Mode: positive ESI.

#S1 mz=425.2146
165.092 999 C10H13O2+
123.081 727
123.042 586
124.087 523
179.105 332 C9H16NaO2+
195.099 312 C9H16NaO3+
237.111 305 C11H18NaO4+
295.152 294
109.102 282 C8H13+
181.085 279 C8H14NaO3+
179.069 277 C8H12NaO3+
251.126 273 C12H20NaO4+
95.087 266 C7H11+
209.080 261
177.091 244 C11H13O2+
183.062 231 C7H12NaO4+
121.103 231 C9H13+
163.113 223 C11H15O+
Identity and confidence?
C20H34NaO8+; most likely C20H34O8 as [M+Na]+. No structure assigned. This scan alone may not settle the call. Confidence 0.86. Retention 10.5 min.

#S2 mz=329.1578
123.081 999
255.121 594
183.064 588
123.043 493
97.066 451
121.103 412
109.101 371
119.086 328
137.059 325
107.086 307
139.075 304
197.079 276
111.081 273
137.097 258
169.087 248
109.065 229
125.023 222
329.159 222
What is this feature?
Fragments with one fitting formula: 119.086 C9H11+, 107.086 C8H11+. Retention 10.6 min.

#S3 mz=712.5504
414.300 999 C26H40NO3+
339.270 351 C24H35O+
415.304 309
321.258 143 C24H33+
215.180 129 C16H23+
340.273 114
158.082 108 C7H12NO3+
201.164 101 C15H21+
123.042 96
255.120 79
229.161 75 C16H21O+
329.158 73 C23H21O2+
181.085 65 C10H13O3+
161.133 60 C12H17+
123.082 59
149.133 59 C11H17+
175.149 57 C13H19+
237.111 54 C13H17O4+
Best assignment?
[M+H]+ of C44H73NO6; a weak lead is CCCCCC=CCC=CCCCCCCCC(=O)OC1CCC2(C)C(CCC3C2CC(O)C2(C)C(C(C)CCC(=O)NCC(=O)O)CCC32)C1 or something close to it. Likely class: Steroids and steroid derivatives. Confidence 0.56. Retention 10.5 min.
Chance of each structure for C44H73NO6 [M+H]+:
56% CCCCCC=CCC=CCCCCCCCC(=O)OC1CCC2(C)C(CCC3C2CC(O)C2(C)C(C(C)CCC(=O)NCC(=O)O)CCC32)C1
44% something else

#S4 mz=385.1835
383.331 999
255.122 712
123.081 542
123.043 524
183.064 476
247.243 357
135.118 346 C10H15+
175.112 309 C12H15O+
95.087 282 C7H11+
161.097 271 C11H13O+
121.102 270 C9H13+
97.067 248
107.087 245 C8H11+
109.101 244 C8H13+
163.112 243 C11H15O+
179.106 227
181.084 225 C8H14NaO3+
197.080 200
Identity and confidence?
C17H30NaO8+; most likely C17H30O8 as [M+Na]+. No structure assigned. This scan alone may not settle the call. Confidence 0.73. Retention 10.5 min.

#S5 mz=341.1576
209.080 999
123.081 631
183.063 593 C7H12NaO4+
137.098 371 C9H13O+
121.103 350 C9H13+
95.087 292 C7H11+
181.085 265
109.102 254 C8H13+
111.045 241 C6H7O2+
97.065 229 C6H9O+
149.131 228
139.076 210 C8H11O2+
123.043 191
109.066 190 C7H9O+
149.096 183 C10H13O+
165.091 182 C10H13O2+
151.148 177 C11H19+
133.101 171 C10H13+
Best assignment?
Best ion formula, uncertain: C15H26NaO7+. Another ion of the same compound would help confirm this. Confidence 0.65. Retention 10.4 min.

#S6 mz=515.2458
123.082 999
123.043 866
255.121 730
181.085 689
124.088 507 C6H10N3+
197.079 463
137.060 385 C8H9O2+
97.065 366 C6H9O+
237.110 340
179.106 337
183.063 314
267.119 307
95.086 278 C7H11+
137.098 273 C9H13O+
195.101 272
113.060 270 C6H9O2+
153.091 257 C9H13O2+
223.095 252
What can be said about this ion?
Best ion formula, uncertain: C21H35N6O9+. This spectrum alone may not be enough to confirm it. Confidence 0.78. Retention 10.6 min.

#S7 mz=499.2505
123.043 999
181.084 603 C8H14NaO3+
123.081 580
237.111 474
137.060 446 C8H9O2+
195.100 436 C9H16NaO3+
255.122 364
209.081 358
179.107 342 C11H15O2+
124.087 339
197.080 337
193.085 319 C9H14NaO3+
223.095 316
97.064 314 C6H9O+
295.151 289 C14H24NaO5+
499.246 252
239.091 247
121.102 241 C9H13+
Annotation?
Best ion formula, uncertain: C23H40NaO10+. Confidence 0.56. Retention 10.3 min.

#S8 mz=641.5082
237.221 999 C16H29O+
123.042 802
329.156 679
266.250 633 C17H32NO+
294.247 619
209.080 544
145.061 528 C5H9N2O3+
181.084 524 C5H13N2O5+
195.100 484
137.059 483 C8H9O2+
163.074 445
169.087 428 C9H13O3+
255.120 422 C8H19N2O7+
197.079 409 C5H13N2O6+
237.111 385 C13H17O4+
97.065 361 C6H9O+
295.154 360 C16H23O5+
123.082 355
What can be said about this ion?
C36H69N2O7+; most likely C36H68N2O7 as [M+H]+. No structure assigned. Likely class: Carboxylic acids and derivatives. Confidence 0.95. Retention 10.5 min.
Chance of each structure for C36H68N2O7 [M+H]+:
23% NAGlySer 15:0/16:0, CCCCCCCCCCCCCCC(=O)OC(CCCCCCCC)CCCCCCC(=O)NCC(=O)NC(CO)C(=O)O
18% CC(C)CCCCCCCCCCCC(=O)OC(CCCCCCCCCCC(C)C)CC(=O)NCC(=O)NC(CO)C(=O)O
11% Topostin D (D640), CCCCCCCCCCCCCC(CC(=O)NCC(=O)NC(CO)C(=O)O)OC(=O)CCCCCCCCCCCC(C)C
48% something else

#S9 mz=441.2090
123.042 999
123.081 959
181.084 581 C8H14NaO3+
237.111 512 C11H18NaO4+
197.079 510 C8H14NaO4+
255.121 490
267.120 447 C12H20NaO5+
121.064 421 C6H10NaO+
209.078 416
183.063 403 C7H12NaO4+
139.075 391 C8H11O2+
137.058 356 C6H10NaO2+
235.129 352
137.096 332 C9H13O+
193.084 322 C9H14NaO3+
109.102 320 C8H13+
124.088 316
223.094 312 C10H16NaO4+
Which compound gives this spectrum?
C20H34NaO9+; most likely C20H34O9 as [M+Na]+. No structure assigned. This scan alone may not settle the call. Confidence 0.81. Retention 10.2 min.

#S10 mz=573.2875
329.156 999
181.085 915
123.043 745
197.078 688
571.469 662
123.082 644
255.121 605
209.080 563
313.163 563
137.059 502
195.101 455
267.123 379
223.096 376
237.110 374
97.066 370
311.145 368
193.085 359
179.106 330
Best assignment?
Fragments with one fitting formula: 97.066 C6H9O+. Candidate ion formulas, none certain: C26H46NaO12+ (94% of fragment height). Retention 10.2 min.

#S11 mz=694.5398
414.300 999 C26H40NO3+
550.519 332
339.271 327 C24H35O+
415.302 290
552.537 269
551.520 185 C39H67O+
201.164 159 C15H21+
209.078 154
553.536 146 C39H69O+
255.122 141 C13H19O5+
215.179 137 C16H23+
123.042 131
329.158 128
321.258 124 C24H33+
158.082 116 C7H12NO3+
387.198 112
137.097 106 C9H13O+
181.085 102 C10H13O3+
What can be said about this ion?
Best ion formula, uncertain: C44H72NO5+. Confidence 0.56. Retention 10.3 min.

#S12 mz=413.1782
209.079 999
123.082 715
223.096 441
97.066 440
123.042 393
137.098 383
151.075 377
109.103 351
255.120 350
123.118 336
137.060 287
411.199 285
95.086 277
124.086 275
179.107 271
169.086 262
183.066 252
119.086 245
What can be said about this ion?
Fragments with one fitting formula: 137.098 C9H13O+, 123.118 C9H15+, 119.086 C9H11+, 109.103 C8H13+, 95.086 C7H11+. Candidate ion formulas, none certain: C18H30NaO9+ (96% of fragment height). Retention 10.3 min.

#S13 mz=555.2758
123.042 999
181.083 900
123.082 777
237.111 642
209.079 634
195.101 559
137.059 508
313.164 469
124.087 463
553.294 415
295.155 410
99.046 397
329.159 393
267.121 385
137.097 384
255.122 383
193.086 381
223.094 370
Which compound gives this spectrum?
Fragments with one fitting formula: 99.046 C5H7O2+. Candidate ion formulas, none certain: C26H44NaO11+ (95% of fragment height). Retention 10.2 min.

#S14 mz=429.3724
165.092 999 C10H13O2+
191.107 207 C12H15O2+
177.091 204 C11H13O2+
205.123 185 C13H17O2+
149.097 161 C10H13O+
429.372 148 precursor
123.080 134
163.112 122 C11H15O+
179.108 109 C11H15O2+
123.043 106
137.097 92 C9H13O+
166.095 88
124.088 85
219.138 79 C14H19O2+
139.075 76 C8H11O2+
151.076 73 C9H11O2+
209.078 72
111.081 67 C7H11O+
What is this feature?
Best ion formula, uncertain: C29H49O2+. Likely class: Prenol lipids. Confidence 0.68. Retention 10.4 min.
Chance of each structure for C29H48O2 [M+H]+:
30% C=C(C)CCCC(C)CCCC(C)CCCC1(C)CCc2c(C)c(O)c(C)c(C)c2O1
6% CC(=CCC1=C(C)C(=O)C(C)=C(C)C1=O)CCCC(C)CCCC(C)CCCC(C)C
4% C=C(C)C(CCC(C)CCCC(C)C)CCC1(C)CCc2c(C)c(O)c(C)c(C)c2O1
60% something else

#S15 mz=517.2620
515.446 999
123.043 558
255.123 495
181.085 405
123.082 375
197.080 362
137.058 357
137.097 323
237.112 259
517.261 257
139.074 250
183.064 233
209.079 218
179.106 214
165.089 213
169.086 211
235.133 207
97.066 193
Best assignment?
No annotation. Retention 10.2 min.

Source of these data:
Study organism: Homo sapiens
Instrument: maXis
This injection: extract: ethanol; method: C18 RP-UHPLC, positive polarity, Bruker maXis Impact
Study: CIAO C18-LC-MS/MS Positive Polarity
Keywords: fecal, plasma, food
